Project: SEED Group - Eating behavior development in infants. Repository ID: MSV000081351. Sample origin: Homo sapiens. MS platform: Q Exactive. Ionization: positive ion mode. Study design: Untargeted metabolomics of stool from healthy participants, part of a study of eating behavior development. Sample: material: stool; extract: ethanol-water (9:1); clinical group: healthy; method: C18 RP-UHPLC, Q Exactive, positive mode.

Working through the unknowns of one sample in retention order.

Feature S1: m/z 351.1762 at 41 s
Vs 50-100%: 267.1334 [C13H19N2O4+ (CH8O4 lost)]
S 15-50%: 86.0964 [C5H12N+]	120.0807 [C8H10N+]	136.0757 [C8H10NO+]	221.1285 [C12H17N2O2+ (C2H10O6 lost)]	315.1542 [C14H23N2O6+ (2 H2O lost)]
M 4-15%: 70.0654 [C4H8N+]	72.0810 [C4H10N+]	84.0445 [C4H6NO+]	90.9766	95.0491 [C6H7O+]	97.0282 [C5H5O2+]	108.0443 [C6H6NO+]	128.0316	132.1018 [C6H14NO2+]	140.0705 [C7H10NO2+]	143.1178 [C7H15N2O+]	156.0656 [C7H10NO3+ (C7H17NO5 lost)]	187.0274	189.1234 [C8H17N2O3+ (C6H10O5 lost)]	205.0379	210.1124 [C11H16NO3+ (C3H11NO5 lost)]	235.1440 [C13H19N2O2+ (CH8O6 lost)]	247.1050	268.1369	297.1437 [C14H21N2O5+ (3 H2O lost)]
W 0-4%: 116.0708	305.0519
Annotation?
Likely formula C14H26N2O8 ([M+H]+, ion C14H27N2O8+). Class: Carboxylic acids and derivatives.
Possible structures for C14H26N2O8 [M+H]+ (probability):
CC(C)CC(NC(=O)CNCC(=O)C(O)C(O)C(O)CO)C(=O)O (in silico) 0.10
CCC(C)C(NC(=O)CNCC(=O)C(O)C(O)C(O)CO)C(=O)O (in silico) 0.03
none of these 0.87

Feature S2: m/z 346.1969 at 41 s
Vs 50-100%: 72.0810 [C4H10N+]	86.0965 [C5H12N+]	185.1647 [C10H21N2O+ (C5H7NO5 lost)]
S 15-50%: 70.0654 [C4H8N+]	118.0862 [C5H12NO2+]	183.1126 [C9H15N2O2+ (C6H13NO4 lost)]	201.1233 [C9H17N2O3+ (C6H11NO3 lost)]
M 4-15%: 60.0447 [C2H6NO+]	75.0442 [C3H7O2+]	84.0444 [C4H6NO+]	84.0809 [C5H10N+]	102.0548 [C4H8NO2+]	114.0912 [C6H12NO+]	116.0704 [C5H10NO2+]	129.1022 [C6H13N2O+]	130.0862 [C6H12NO2+]	136.0759 [C8H10NO+]	143.1181 [C7H15N2O+]	147.1126 [C6H15N2O2+ (C9H13NO4 lost)]	148.1120 [C10H14N+ (C5H14N2O6 lost)]	173.1285 [C8H17N2O2+ (C7H11NO4 lost)]	182.1287 [C9H16N3O+ (C6H12O5 lost)]	205.0822 [C7H13N2O5+ (C8H15NO lost)]	211.1077 [C10H15N2O3+ (C5H13NO3 lost)]	213.1597 [C11H21N2O2+ (C4H7NO4 lost)]	216.0987	229.1183 [C10H17N2O4+ (C5H11NO2 lost)]	247.1276
Which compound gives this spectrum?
Likely formula C15H27N3O6 ([M+H]+, ion C15H28N3O6+).
Possible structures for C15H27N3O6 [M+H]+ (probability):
Val-Leu-Asp, CC(C)CC(NC(=O)C(N)C(C)C)C(=O)NC(CC(=O)O)C(=O)O 0.11
Val-Ile-Asp, CCC(C)C(NC(=O)C(N)C(C)C)C(=O)NC(CC(=O)O)C(=O)O 0.05
Leu-Val-Asp, CC(C)CC(N)C(=O)NC(C(=O)NC(CC(=O)O)C(=O)O)C(C)C 0.03
none of these 0.81

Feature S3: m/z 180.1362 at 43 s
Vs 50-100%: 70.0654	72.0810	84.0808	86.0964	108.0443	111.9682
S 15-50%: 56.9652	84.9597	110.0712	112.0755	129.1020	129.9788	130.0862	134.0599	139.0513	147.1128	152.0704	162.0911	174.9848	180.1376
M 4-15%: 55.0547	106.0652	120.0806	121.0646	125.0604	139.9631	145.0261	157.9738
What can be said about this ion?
By mass alone: 147.1128 C6H15N2O2+, 121.0646 C8H9O+, 120.0806 C8H10N+, 112.0755 C6H10NO+, 110.0712 C5H8N3+, 108.0443 C6H6NO+, 106.0652 C7H8N+, 86.0964 C5H12N+, 84.0808 C5H10N+, 72.0810 C4H10N+, 70.0654 C4H8N+, 55.0547 C4H7+. Often a marker: 110.0712 (histidine immonium), 86.0964 (leucine or isoleucine immonium), 84.0808 (lysine or pipecolate immonium); isomers are possible. No confident formula. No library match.

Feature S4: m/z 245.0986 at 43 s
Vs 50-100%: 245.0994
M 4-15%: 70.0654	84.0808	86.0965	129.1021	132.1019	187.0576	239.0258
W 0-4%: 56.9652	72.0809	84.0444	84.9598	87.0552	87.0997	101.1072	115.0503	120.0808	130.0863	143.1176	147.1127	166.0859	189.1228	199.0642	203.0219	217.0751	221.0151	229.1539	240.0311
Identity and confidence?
No confident formula. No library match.

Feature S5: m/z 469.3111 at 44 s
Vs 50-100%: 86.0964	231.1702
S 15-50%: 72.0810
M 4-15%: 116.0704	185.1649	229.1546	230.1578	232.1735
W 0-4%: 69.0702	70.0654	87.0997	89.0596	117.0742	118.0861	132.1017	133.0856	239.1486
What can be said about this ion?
By mass alone: 116.0704 C5H10NO2+, 86.0964 C5H12N+, 72.0810 C4H10N+. Often a marker: 86.0964 (leucine or isoleucine immonium); isomers are possible. Formula candidates: C21H45N2O9+ (score 0.34, explains 85%). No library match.

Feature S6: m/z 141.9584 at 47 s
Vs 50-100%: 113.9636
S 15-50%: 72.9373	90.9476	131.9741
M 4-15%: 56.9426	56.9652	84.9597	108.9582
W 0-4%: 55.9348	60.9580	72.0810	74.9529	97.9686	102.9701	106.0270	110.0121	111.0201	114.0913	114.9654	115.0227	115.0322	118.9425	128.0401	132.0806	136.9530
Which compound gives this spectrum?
Reads as inorganic or metal-containing ion.

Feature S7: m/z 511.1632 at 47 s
Vs 50-100%: 365.1057 [C12H22NaO11+ (C6H10O4 lost)]	511.1643 [C18H32NaO15+ precursor]
S 15-50%: 116.0709	138.0549
M 4-15%: 70.0654	75.0443 [C3H7O2+]	86.0964	168.0653	204.0871	261.1302 [C10H22NaO6+]	366.1099
W 0-4%: 71.0467	73.0286 [C3H5O2+]	85.0285 [C4H5O2+]	89.0595	120.0805	121.1030	126.0549	129.1021	134.1389	143.1190	144.0656	186.0749	188.0700	229.1548	347.0960	480.7714
Best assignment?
Likely formula C18H32O15 ([M+Na]+, ion C18H32NaO15+).

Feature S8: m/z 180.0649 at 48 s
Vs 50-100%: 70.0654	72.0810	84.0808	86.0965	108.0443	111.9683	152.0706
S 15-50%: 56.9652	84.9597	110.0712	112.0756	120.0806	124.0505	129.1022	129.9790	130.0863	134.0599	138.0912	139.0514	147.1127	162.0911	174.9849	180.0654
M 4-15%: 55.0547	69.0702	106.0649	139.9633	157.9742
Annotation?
Tentative composition C9H10NO3+.

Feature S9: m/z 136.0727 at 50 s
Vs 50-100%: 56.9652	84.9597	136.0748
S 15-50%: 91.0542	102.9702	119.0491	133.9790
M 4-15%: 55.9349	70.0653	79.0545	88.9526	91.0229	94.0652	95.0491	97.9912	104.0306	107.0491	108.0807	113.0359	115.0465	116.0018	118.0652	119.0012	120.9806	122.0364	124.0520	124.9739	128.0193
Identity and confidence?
By mass alone: 94.0652 C6H8N+, 70.0653 C4H8N+. No confident formula. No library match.

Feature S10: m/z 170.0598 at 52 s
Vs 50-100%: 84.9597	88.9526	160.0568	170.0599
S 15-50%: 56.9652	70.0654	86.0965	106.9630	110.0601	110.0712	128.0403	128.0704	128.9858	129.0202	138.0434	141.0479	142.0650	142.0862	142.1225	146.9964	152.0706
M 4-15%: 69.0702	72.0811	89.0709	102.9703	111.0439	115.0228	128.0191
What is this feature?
Tentative composition C11H8NO+. A better scan would help confirm this. Much of the strong signal is not assigned to this ion.

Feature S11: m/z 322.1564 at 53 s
Vs 50-100%: 303.1405 [C16H21N3OS+•]
S 15-50%: 304.1439	322.1538
M 4-15%: 277.0947
W 0-4%: 72.0810	120.0808	163.0278	189.0431	207.0540	233.0694	251.0797	263.1357	280.1750	305.1461
Annotation?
Tentative composition C16H24N3O2S+. A better scan would help confirm this.
Possible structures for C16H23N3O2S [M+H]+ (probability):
CCCCOCC(O)CCc1n[nH]c(=S)n1-c1ccccc1 0.21
none of these 0.79

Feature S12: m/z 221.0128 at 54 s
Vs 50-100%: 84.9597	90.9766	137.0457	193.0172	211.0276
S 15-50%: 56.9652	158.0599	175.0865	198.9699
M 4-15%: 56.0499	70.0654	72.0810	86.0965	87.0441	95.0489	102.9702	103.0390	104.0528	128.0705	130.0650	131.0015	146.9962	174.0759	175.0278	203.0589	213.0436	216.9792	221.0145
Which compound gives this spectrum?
Probably not a sample metabolite as such: calcium adduct ion, CaC9H9O4+.

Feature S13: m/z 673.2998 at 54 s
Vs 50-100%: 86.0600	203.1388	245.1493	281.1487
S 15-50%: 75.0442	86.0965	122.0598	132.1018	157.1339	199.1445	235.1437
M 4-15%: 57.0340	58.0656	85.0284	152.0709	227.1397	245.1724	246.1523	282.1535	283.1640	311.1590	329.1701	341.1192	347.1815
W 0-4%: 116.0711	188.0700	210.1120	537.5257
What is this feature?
By mass alone: 157.1339 C8H17N2O+, 132.1018 C6H14NO2+, 122.0598 C7H8NO+, 86.0965 C5H12N+, 86.0600 C4H8NO+, 85.0284 C4H5O2+, 75.0442 C3H7O2+, 58.0656 C3H8N+. Often a marker: 86.0965 (leucine or isoleucine immonium); isomers are possible. No confident formula. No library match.

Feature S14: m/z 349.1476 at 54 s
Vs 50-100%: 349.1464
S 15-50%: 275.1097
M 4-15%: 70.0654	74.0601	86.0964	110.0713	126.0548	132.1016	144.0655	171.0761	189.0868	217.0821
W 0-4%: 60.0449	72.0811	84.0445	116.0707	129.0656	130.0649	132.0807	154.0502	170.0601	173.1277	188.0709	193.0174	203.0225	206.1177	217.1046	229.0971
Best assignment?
Mass differences fit C5H8O4 to 217.1046. By mass alone: 171.0761 C7H11N2O3+, 154.0502 C7H8NO3+, 144.0655 C6H10NO3+, 132.1016 C6H14NO2+, 132.0807 C9H10N+, 130.0649 C9H8N+, 129.0656 C5H9N2O2+, 126.0548 C6H8NO2+, 116.0707 C5H10NO2+, 110.0713 C5H8N3+, 86.0964 C5H12N+, 84.0445 C4H6NO+, 74.0601 C3H8NO+, 72.0811 C4H10N+, 70.0654 C4H8N+, 60.0449 C2H6NO+. Often a marker: 110.0713 (histidine immonium), 86.0964 (leucine or isoleucine immonium), 84.0445 (glutamate or glutamine fragment); isomers are possible. No confident formula. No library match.

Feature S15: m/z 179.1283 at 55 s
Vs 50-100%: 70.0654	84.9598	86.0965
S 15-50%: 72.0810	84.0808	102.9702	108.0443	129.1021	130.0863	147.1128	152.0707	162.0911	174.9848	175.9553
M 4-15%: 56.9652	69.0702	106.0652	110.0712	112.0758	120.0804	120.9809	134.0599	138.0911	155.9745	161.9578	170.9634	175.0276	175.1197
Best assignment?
By mass alone: 147.1128 C6H15N2O2+, 138.0911 C8H12NO+, 120.0804 C8H10N+, 110.0712 C5H8N3+, 106.0652 C7H8N+, 86.0965 C5H12N+, 84.0808 C5H10N+, 72.0810 C4H10N+, 70.0654 C4H8N+. Often a marker: 86.0965 (leucine or isoleucine immonium), 84.0808 (lysine or pipecolate immonium), 70.0654 (proline immonium); isomers are possible. No confident formula. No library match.
